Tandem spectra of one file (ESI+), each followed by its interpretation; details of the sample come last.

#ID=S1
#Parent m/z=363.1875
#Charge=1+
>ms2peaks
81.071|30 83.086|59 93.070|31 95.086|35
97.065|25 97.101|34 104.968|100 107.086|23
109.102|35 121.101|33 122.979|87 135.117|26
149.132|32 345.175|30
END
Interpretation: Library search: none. Formula: undetermined. By mass alone: 135.117 C10H15+, 121.101 C9H13+, 109.102 C8H13+, 107.086 C8H11+, 97.101 C7H13+, 97.065 C6H9O+, 95.086 C7H11+, 93.070 C7H9+. Retention time: 7.7 min.

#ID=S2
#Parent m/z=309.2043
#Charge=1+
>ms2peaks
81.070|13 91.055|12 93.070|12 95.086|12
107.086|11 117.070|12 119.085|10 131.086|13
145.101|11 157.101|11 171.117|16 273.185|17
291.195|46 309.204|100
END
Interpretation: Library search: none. Formula: undetermined. Precursor loses H2O to 291.195, 2 H2O to 273.185. By mass alone: 131.086 C10H11+, 119.085 C9H11+, 117.070 C9H9+, 107.086 C8H11+, 95.086 C7H11+, 93.070 C7H9+, 91.055 C7H7+, 81.070 C6H9+. Possible markers: 91.055 (benzyl or tropylium). Retention time: 9.1 min.

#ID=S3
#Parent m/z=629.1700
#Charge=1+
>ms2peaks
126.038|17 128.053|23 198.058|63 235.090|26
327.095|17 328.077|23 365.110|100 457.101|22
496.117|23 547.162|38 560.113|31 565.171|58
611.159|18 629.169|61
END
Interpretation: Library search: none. Formula candidates: C32H29N4O8S+ 0.18. Retention time: 6.3 min.

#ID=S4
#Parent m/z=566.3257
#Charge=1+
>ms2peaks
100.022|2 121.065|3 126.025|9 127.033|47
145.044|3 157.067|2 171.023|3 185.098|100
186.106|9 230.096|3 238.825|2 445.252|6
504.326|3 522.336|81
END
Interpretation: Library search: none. Formula candidates: C29H48N3O6S+ 0.39. Precursor loses CO2 to 522.336. Retention time: 6.9 min.

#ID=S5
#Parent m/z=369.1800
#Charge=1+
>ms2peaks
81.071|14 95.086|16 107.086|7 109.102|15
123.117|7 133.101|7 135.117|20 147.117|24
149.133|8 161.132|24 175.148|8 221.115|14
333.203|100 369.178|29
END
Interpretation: Best ion formula, uncertain: C21H25N2O4+. Another ion of the same compound would help confirm this. Retention time: 9.5 min.

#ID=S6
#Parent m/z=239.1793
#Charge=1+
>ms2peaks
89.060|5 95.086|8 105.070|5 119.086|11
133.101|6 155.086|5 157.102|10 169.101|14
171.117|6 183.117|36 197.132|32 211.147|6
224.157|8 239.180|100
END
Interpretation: Best ion formula, uncertain: C18H23+. Retention time: 9.1 min.
Assigned peaks: 95.086: C7H11+ loss of C11H12; 105.070: C8H9+ loss of C10H14; 119.086: C9H11+ loss of C9H12; 133.101: C10H13+ loss of C8H10; 155.086: C12H11+ loss of C6H12; 157.102: C12H13+ loss of C6H10; 169.101: C13H13+ loss of C5H10; 171.117: C13H15+ loss of C5H8; 183.117: C14H15+ loss of C4H8; 197.132: C15H17+ loss of C3H6; 211.147: C16H19+ loss of C2H4; 224.157: C17H20+•; 239.180: C18H23+ (precursor)

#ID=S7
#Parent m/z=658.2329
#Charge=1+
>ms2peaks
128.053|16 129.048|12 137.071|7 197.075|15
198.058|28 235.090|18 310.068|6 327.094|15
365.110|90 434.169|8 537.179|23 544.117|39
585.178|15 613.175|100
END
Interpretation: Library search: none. Formula: undetermined. Precursor loses C2H7N to 613.175. By mass alone: 137.071 C7H9N2O+. Retention time: 8.1 min.

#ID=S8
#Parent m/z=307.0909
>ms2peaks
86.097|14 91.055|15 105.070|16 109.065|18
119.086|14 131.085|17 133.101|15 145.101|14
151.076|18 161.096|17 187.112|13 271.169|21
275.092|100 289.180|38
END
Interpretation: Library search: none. Formula: undetermined. By mass alone: 151.076 C9H11O2+, 109.065 C7H9O+, 105.070 C8H9+, 91.055 C7H7+, 86.097 C5H12N+. Possible markers: 91.055 (benzyl or tropylium). Retention time: 6.4 min.

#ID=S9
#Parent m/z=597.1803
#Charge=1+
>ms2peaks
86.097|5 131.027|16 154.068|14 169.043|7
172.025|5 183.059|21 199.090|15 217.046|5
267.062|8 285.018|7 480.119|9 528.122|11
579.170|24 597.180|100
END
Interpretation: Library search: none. Formula candidates: C32H29N4O6S+ 0.18. By mass alone: 172.025 C6H6NO5+, 86.097 C5H12N+. Possible markers: 86.097 (leucine or isoleucine immonium). Retention time: 8.8 min.

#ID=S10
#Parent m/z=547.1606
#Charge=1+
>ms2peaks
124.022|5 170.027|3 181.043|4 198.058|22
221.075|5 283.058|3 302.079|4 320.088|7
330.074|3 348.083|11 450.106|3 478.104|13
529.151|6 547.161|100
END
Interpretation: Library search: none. Formula: undetermined. Precursor loses H2O to 529.151. Retention time: 7.3 min.

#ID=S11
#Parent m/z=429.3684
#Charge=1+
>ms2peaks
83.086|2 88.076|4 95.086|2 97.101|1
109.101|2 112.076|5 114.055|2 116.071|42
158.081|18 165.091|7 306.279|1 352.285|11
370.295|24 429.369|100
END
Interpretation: Best ion formula, uncertain: C24H49N2O4+. Class: Carboxylic acids and derivatives. Retention time: 9.6 min.
Assigned peaks: 83.086: C6H11+; 88.076: C4H10NO+; 112.076: C6H10NO+; 114.055: C5H8NO2+; 116.071: C5H10NO2+; 158.081: C7H12NO3+; 165.091: C10H13O2+; 352.285: C21H38NO3+ loss of C3H11NO; 370.295: C21H40NO4+ loss of C3H9N; 429.369: C24H49N2O4+ (precursor)

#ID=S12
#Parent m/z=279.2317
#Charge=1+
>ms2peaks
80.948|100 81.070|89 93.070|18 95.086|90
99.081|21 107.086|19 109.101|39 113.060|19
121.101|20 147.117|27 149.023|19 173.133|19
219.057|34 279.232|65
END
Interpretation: Ion formula C18H31O2+; adduct and structure open. Retention time: 8.8 min.
Assigned peaks: 81.070: C6H9+ loss of C12H22O2; 93.070: C7H9+ loss of C11H22O2; 95.086: C7H11+ loss of C11H20O2; 99.081: C6H11O+ loss of C12H20O; 107.086: C8H11+ loss of C10H20O2; 109.101: C8H13+ loss of C10H18O2; 113.060: C6H9O2+ loss of C12H22; 121.101: C9H13+ loss of C9H18O2; 147.117: C11H15+ loss of C7H16O2; 279.232: C18H31O2+ (precursor)

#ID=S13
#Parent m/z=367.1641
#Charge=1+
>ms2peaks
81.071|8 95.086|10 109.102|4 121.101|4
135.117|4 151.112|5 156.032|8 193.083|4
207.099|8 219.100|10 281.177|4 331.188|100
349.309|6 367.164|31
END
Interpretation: Likely formula C18H29ClO4 ([M+Na]+, ion C18H29ClNaO4+). This scan alone may not settle the call. Retention time: 9.2 min.
Assigned peaks: 81.071: C6H9+; 95.086: C7H11+; 109.102: C8H13+; 135.117: C10H15+; 151.112: C10H15O+; 207.099: C10H16NaO3+ loss of C8H13ClO; 219.100: C11H16NaO3+ loss of C7H13ClO; 331.188: C18H28NaO4+ loss of HCl; 367.164: C18H29ClNaO4+ (precursor)

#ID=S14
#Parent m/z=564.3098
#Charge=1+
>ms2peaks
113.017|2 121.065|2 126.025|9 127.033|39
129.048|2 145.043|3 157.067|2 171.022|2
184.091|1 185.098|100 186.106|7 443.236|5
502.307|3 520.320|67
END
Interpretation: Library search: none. Formula candidates: C29H46N3O6S+ 0.44. Precursor loses CO2 to 520.320. Retention time: 6.4 min.

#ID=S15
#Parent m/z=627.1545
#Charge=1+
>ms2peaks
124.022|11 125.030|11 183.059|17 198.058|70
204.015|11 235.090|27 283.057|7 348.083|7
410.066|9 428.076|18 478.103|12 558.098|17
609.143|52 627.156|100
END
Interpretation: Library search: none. Formula: undetermined. Retention time: 7.9 min.

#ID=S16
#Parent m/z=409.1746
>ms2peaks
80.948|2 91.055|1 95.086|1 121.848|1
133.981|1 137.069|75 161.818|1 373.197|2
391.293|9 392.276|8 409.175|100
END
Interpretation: Best ion formula, uncertain: C21H26N2NaO5+. Another ion of the same compound would help confirm this. Retention time: 9.4 min.
Assigned peaks: 137.069: C5H10N2NaO+; 409.175: C21H26N2NaO5+ (precursor)

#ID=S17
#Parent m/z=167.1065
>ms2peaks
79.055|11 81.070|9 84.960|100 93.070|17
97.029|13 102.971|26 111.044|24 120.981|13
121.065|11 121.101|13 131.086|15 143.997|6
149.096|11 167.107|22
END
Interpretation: Best ion formula, uncertain: C10H15O2+. Retention time: 9.5 min.

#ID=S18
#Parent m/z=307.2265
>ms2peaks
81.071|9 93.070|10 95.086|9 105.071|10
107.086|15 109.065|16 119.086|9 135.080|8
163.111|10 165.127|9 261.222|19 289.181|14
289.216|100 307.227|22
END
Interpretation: Ion formula C19H31O3+; adduct and structure open. Retention time: 8.6 min.

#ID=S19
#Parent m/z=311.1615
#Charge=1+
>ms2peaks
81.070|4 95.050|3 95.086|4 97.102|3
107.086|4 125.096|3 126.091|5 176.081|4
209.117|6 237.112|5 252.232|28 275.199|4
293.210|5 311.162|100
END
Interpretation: Ion formula C18H24NaO3+; adduct and structure open. Another ion of the same compound would help confirm this. Retention time: 7.7 min.

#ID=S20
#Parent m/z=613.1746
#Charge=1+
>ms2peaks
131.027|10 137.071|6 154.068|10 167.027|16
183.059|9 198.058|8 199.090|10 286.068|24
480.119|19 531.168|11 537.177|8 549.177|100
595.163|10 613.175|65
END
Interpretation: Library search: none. Formula candidates: C32H29N4O7S+ 0.21. By mass alone: 137.071 C7H9N2O+. Retention time: 6.7 min.

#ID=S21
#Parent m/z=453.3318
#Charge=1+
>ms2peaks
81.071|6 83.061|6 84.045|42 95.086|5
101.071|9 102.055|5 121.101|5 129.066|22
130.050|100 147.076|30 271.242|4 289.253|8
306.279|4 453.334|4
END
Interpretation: Likely formula C25H44N2O5 ([M+H]+, ion C25H45N2O5+). Class: Carboxylic acids and derivatives. Retention time: 9.2 min.
Assigned peaks: 81.071: C6H9+; 83.061: C4H7N2+; 84.045: C4H6NO+; 95.086: C7H11+; 101.071: C4H9N2O+; 102.055: C4H8NO2+; 121.101: C9H13+; 129.066: C5H9N2O2+; 130.050: C5H8NO3+; 147.076: C5H11N2O3+; 289.253: C20H33O+ loss of C5H12N2O4; 453.334: C25H45N2O5+ (precursor)

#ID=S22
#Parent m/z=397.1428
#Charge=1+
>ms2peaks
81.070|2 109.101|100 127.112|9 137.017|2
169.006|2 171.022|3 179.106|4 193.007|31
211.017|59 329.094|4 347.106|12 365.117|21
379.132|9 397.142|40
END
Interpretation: Best ion formula, uncertain: C18H25N2O6S+. Retention time: 6.3 min.
Assigned peaks: 109.101: C8H13+; 127.112: C8H15O+; 193.007: C8H5N2O2S+; 211.017: C8H7N2O3S+ loss of C10H18O3; 347.106: C17H19N2O4S+ loss of CH6O2; 365.117: C17H21N2O5S+ loss of CH4O; 379.132: C18H23N2O5S+ loss of H2O; 397.142: C18H25N2O6S+ (precursor)

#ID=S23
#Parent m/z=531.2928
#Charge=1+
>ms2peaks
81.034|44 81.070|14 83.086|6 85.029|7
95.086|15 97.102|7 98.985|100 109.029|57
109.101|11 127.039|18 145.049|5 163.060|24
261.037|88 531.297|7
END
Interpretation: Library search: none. Formula candidates: C23H48O11P+ 0.37; C28H44NaO8+ 0.17. By mass alone: 127.039 C6H7O3+, 109.101 C8H13+, 109.029 C6H5O2+, 97.102 C7H13+, 95.086 C7H11+, 85.029 C4H5O2+, 83.086 C6H11+, 81.070 C6H9+, 81.034 C5H5O+. Retention time: 8.9 min.

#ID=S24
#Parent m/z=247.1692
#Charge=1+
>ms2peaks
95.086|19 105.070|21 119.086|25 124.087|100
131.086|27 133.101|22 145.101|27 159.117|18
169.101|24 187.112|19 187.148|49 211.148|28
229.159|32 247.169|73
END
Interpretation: Ion formula C16H23O2+; adduct and structure open. Retention time: 9.1 min.
Assigned peaks: 95.086: C7H11+ loss of C9H12O2; 105.070: C8H9+ loss of C8H14O2; 119.086: C9H11+ loss of C7H12O2; 131.086: C10H11+ loss of C6H12O2; 133.101: C10H13+ loss of C6H10O2; 145.101: C11H13+ loss of C5H10O2; 159.117: C12H15+ loss of C4H8O2; 169.101: C13H13+ loss of C3H10O2; 187.112: C13H15O+ loss of C3H8O; 187.148: C14H19+ loss of C2H4O2; 211.148: C16H19+ loss of 2 H2O; 229.159: C16H21O+ loss of H2O; 247.169: C16H23O2+ (precursor)

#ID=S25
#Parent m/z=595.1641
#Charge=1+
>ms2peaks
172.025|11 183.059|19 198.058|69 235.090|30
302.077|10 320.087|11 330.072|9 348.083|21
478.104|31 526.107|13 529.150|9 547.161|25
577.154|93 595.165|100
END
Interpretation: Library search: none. Formula: undetermined. Precursor loses H2O to 577.154, CH4S to 547.161. By mass alone: 172.025 C6H6NO5+. Retention time: 9.3 min.

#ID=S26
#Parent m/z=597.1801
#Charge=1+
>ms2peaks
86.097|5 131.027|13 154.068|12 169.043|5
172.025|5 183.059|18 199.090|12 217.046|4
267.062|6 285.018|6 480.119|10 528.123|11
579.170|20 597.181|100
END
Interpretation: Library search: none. Formula candidates: C32H29N4O6S+ 0.35. Precursor loses H2O to 579.170. By mass alone: 172.025 C6H6NO5+, 86.097 C5H12N+. Possible markers: 86.097 (leucine or isoleucine immonium). Retention time: 9.2 min.

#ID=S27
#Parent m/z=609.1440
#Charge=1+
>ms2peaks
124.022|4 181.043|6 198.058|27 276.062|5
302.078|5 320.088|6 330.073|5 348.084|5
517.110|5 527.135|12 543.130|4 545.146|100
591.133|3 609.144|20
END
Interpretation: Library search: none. Formula candidates: C32H25N4O7S+ 0.11. Retention time: 7.8 min.

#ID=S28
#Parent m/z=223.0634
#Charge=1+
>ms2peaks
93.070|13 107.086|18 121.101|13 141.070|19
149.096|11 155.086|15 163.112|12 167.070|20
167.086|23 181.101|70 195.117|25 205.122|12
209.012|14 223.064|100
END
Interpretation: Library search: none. Formula: undetermined. By mass alone: 141.070 C11H9+, 107.086 C8H11+, 93.070 C7H9+. Retention time: 7.9 min.

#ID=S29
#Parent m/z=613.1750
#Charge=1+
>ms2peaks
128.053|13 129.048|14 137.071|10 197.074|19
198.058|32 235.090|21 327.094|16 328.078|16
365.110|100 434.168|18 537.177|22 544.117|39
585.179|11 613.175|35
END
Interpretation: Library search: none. Formula candidates: C32H29N4O7S+ 0.23. By mass alone: 137.071 C7H9N2O+. Retention time: 8.1 min.

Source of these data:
Source given for the study: environmental samples
Acquired on: Q Exactive
Preparation in this study: Seawater solid-phase extraction on PPL cartridges, analysed by untargeted LC-MS/MS on a Q Exactive.
Sample: extract: PPL solid-phase extraction; material: coastal sea water DOM
Project: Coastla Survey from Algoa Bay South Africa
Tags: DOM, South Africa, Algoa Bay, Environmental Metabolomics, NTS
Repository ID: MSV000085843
